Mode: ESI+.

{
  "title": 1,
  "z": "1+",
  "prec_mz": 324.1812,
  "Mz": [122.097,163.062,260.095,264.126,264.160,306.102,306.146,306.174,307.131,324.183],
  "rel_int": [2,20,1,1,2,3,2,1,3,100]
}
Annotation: Tentative composition C17H26NO5+. This scan alone may not settle the call. It comes off at 2.1 min.

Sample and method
Source given for the study: environmental samples
Instrument: Q Exactive
Preparation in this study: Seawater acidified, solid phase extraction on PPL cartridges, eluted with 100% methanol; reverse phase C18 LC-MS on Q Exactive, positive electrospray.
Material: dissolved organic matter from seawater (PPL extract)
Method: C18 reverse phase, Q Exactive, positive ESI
Extract: solid phase extraction (PPL), methanol
Study: Lab ETNP 2017 and 2018
Tags: DOM, marine metabolomes
Accession: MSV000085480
